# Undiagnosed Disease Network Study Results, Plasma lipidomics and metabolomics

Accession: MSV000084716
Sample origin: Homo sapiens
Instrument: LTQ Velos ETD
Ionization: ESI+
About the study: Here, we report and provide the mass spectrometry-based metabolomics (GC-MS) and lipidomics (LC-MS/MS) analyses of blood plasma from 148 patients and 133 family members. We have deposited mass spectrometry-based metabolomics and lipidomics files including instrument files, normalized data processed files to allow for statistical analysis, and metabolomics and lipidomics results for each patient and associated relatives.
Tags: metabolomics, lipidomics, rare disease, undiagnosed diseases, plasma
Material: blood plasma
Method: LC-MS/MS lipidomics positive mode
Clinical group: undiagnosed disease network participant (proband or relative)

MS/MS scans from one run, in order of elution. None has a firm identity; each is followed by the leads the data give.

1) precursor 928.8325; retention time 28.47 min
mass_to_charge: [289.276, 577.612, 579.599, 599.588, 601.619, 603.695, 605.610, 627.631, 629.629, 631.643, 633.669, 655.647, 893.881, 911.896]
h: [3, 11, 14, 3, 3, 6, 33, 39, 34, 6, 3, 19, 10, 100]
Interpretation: Best ion formula, uncertain: C59H110NO6+. This scan alone may not settle the call.

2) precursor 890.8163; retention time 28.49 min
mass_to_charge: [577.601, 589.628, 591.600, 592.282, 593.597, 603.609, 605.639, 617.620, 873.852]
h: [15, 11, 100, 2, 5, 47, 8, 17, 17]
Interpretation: Best ion formula, uncertain: C56H108NO6+.

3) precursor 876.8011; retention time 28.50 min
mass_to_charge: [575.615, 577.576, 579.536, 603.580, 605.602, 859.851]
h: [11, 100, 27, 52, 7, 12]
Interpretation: The ion is C55H106NO6+. This scan alone may not settle the call.

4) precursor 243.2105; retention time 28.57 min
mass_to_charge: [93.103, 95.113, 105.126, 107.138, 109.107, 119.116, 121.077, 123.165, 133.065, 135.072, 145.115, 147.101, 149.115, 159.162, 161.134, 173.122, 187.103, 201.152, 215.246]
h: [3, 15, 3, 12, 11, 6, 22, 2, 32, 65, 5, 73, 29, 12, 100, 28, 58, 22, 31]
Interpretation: The ion is C18H27+. This scan alone may not settle the call. Much of the strong signal is not assigned to this ion.

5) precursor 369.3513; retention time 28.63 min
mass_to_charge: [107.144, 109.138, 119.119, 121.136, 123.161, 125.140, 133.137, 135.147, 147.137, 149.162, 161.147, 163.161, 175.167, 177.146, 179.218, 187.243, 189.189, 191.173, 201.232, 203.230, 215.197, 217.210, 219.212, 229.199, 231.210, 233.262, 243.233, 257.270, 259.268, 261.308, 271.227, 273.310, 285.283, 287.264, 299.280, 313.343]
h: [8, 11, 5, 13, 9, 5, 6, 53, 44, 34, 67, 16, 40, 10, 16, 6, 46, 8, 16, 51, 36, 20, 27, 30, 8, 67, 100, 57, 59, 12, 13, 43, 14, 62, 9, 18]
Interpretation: Best ion formula, uncertain: C27H45+. This scan alone may not settle the call. Much of the strong signal is not assigned to this ion.

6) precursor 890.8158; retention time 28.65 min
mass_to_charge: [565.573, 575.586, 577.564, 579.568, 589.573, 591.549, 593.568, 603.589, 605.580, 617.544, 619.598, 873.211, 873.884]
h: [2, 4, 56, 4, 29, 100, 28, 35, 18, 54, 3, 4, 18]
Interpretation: Best ion formula, uncertain: C56H108NO6+. Much of the strong signal is not assigned to this ion.

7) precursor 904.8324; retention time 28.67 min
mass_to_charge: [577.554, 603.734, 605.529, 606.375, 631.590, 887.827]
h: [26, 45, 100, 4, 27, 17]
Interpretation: Best ion formula, uncertain: C57H110NO6+.

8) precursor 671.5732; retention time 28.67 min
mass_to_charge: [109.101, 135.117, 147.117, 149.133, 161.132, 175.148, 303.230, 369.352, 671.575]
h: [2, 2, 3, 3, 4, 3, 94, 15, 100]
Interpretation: A weak lead: CE 18:2, C45H76O2, [M+Na]+. Confidence 0.58.
Assigned peaks: 161.132 C12H17+; 303.230 C18H32NaO2+; 369.352 C27H45+; 671.575 C45H76NaO2+ (precursor)

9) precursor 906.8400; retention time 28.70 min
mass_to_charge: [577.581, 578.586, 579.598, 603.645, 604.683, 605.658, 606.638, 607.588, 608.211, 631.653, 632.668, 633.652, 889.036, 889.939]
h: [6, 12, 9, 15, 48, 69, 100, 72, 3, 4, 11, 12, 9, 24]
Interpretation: Best ion formula, uncertain: C57H110NO6+. The selected precursor is its M+2 isotope peak.

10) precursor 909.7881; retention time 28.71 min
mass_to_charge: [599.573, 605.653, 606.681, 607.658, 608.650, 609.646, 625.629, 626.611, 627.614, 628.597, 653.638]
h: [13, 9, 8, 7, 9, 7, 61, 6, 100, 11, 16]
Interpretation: The ion is C57H106NaO6+. This scan alone may not settle the call.

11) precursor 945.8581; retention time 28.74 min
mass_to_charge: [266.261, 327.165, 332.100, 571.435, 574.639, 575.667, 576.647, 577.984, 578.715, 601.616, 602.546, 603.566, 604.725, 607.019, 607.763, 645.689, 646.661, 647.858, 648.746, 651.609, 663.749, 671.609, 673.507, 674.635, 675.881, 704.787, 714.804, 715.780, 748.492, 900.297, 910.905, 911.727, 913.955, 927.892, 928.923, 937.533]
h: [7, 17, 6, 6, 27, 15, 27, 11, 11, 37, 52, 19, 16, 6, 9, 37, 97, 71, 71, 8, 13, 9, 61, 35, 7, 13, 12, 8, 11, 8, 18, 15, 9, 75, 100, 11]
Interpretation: Best ion formula, uncertain: C59H113N2O6+. Another ion of the same compound would help confirm this.

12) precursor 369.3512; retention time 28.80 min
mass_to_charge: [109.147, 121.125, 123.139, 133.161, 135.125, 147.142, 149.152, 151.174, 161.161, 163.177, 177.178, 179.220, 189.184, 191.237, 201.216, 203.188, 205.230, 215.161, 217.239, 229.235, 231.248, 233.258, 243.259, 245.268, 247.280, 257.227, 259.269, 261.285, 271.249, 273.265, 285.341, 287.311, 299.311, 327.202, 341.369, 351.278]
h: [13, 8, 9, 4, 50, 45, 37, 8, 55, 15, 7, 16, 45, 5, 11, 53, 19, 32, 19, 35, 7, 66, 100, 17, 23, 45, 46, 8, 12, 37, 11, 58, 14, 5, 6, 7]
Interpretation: The ion is C27H45+. This scan alone may not settle the call. Much of the strong signal is not assigned to this ion.

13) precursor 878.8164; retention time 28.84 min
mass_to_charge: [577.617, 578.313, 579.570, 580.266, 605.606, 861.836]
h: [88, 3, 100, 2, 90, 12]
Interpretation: Best ion formula, uncertain: C55H108NO6+. This scan alone may not settle the call. Confidence 0.78.
Assigned peaks: 579.570 C38H75O3+

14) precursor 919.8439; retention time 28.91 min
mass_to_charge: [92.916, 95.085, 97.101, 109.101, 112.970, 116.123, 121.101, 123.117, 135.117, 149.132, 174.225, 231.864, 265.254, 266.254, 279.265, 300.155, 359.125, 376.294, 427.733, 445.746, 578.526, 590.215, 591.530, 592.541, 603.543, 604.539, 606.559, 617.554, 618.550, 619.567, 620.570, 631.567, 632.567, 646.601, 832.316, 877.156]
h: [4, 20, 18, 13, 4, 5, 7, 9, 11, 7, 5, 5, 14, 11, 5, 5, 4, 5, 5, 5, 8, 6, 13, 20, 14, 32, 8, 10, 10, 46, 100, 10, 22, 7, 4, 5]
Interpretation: The ion is C57H111N2O6+. Another ion of the same compound would help confirm this. Confidence 0.94.
Assigned peaks: 95.085 C7H11+; 97.101 C7H13+; 109.101 C8H13+; 121.101 C9H13+; 123.117 C9H15+; 135.117 C10H15+; 149.132 C11H17+; 591.530 C33H71N2O6+; 619.567 C40H75O4+; 631.567 C41H75O4+

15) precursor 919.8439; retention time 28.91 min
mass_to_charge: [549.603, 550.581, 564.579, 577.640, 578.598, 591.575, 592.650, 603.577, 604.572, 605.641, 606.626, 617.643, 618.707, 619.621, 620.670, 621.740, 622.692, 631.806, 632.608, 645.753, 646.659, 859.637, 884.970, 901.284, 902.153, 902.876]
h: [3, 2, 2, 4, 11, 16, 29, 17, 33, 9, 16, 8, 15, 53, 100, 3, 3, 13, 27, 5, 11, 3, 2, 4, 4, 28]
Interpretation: Best ion formula, uncertain: C57H111N2O6+. Another ion of the same compound would help confirm this.

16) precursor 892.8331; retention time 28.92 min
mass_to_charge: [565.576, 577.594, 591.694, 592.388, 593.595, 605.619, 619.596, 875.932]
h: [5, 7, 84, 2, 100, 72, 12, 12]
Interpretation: Best ion formula, uncertain: C56H110NO6+.
